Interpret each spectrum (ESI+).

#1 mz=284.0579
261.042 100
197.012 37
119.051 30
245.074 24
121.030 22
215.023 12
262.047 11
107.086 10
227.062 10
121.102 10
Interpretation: Small ions: 107.086 C8H11+. Retention time: 166 s.

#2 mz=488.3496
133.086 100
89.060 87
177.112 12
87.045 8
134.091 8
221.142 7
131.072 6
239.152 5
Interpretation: Small ions: 89.060 C4H9O2+, 87.045 C4H7O2+. Commonly read as 89.060 (polyethylene glycol unit), though other structures fit. Retention time: 174 s.

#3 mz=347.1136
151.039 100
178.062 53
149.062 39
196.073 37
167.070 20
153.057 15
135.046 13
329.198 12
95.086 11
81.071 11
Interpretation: Small ions: 95.086 C7H11+, 81.071 C6H9+. Retention time: 180 s.

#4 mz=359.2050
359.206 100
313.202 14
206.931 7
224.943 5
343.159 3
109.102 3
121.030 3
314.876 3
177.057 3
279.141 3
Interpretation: Best ion formula, uncertain: C22H31O2S+. Retention time: 206 s.

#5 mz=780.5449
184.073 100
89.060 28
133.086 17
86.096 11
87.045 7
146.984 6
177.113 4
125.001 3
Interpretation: Small ions: 133.086 C6H13O3+, 89.060 C4H9O2+, 87.045 C4H7O2+, 86.096 C5H12N+. Commonly read as 133.086 (polyethylene glycol unit), 89.060 (polyethylene glycol unit), though other structures fit. Retention time: 217 s.

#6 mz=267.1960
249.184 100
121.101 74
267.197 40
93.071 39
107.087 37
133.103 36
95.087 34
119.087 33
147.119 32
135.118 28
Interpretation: Ion formula C16H27O3+; adduct and structure open. A better scan would help confirm this. Retention time: 230 s.

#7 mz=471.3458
201.164 100 C15H21+
87.044 94 C4H7O2+
205.159 89 C14H21O+
117.092 58
189.164 53 C14H21+
175.151 41
121.101 39 C9H13+
407.333 39 C29H43O+ (CH2O2 + H2O lost)
109.101 34 C8H13+
133.101 34 C10H13+
Interpretation: Ion formula C30H47O4+; adduct and structure open. Class: Prenol lipids. Confidence 0.99. Retention time: 250 s.
Candidates, with the chance of each: euscaphic acid, CC1CCC2(C(=O)O)CCC3(C)C(=CCC4C5(C)CC(O)C(O)C(C)(C)C5CCC43C)C2C1(C)O as [M+H-H2O]+, p=0.30; Lup-20(29)-en-28-oic acid, 2,3-dihydroxy-, C=C(C)C1CCC2(C(=O)O)CCC3(C)C(=CCC4C5(C)CC(O)C(O)C(C)(C)C5CCC43C)C12 as [M+H]+, p=0.03; other, p=0.67

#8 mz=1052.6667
187.148 100 C14H19+
201.164 98 C15H21+
437.306 91
235.133 68 C14H19O3+
455.316 67
173.133 60 C13H17+
391.300 54
145.101 47 C11H13+
203.179 45 C15H23+
119.086 45 C9H11+
Interpretation: Likely the lipid LPC 18:3 (C26H48NO7P, [2M+NH4]+). This ion alone may not settle the call. Confidence 0.71. Retention time: 305 s.

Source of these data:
Source: Zea mays
Acquired on: Q-Exactive
Preparation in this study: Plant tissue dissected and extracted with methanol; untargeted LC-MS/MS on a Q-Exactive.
Treatment: untreated control
Material: corn plant tissue
Extract: methanol
Study: Corn-Bacillus Interaction V
